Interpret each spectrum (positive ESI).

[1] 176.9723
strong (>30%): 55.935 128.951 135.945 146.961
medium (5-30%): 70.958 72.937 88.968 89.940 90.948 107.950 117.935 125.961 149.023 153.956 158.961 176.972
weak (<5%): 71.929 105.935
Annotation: Reads as inorganic or metal-containing ion. Estimated probability 0.80. Elutes at 1.4 min.

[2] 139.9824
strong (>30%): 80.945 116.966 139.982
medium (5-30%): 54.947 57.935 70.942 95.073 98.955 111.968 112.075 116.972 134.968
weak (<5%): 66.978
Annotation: Reads as inorganic or metal-containing ion. Estimated probability 0.80. Elutes at 1.5 min.

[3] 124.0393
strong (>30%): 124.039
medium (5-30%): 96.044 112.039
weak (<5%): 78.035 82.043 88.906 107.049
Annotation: Tentatively Picolinic acid, O=C(O)c1ccccn1 (C6H5NO2, [M+H]+). Likely class: Pyridines and derivatives. Estimated probability 0.61. Elutes at 1.5 min.
Candidates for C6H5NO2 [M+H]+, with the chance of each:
- Picolinic acid, O=C(O)c1ccccn1 0.61
- N-(2-formylbut-1-en-3-ynyl)formamide, C#CC(C=O)=CNC=O 0.05
- 2H-furo[3,2-e]oxazine, C1=Cc2ccoc2ON1 0.04
- other 0.30
Annotated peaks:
- 124.039 = C6H6NO2+ (precursor)
- 96.044 = C5H6NO+ loss of CO
- 78.035 = C5H4N+ loss of CH2O2

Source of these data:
Instrument: Q Exactive
Study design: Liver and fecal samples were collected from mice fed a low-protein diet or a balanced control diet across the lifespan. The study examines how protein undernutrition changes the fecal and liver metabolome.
Sample metadata: run type: blank
Title: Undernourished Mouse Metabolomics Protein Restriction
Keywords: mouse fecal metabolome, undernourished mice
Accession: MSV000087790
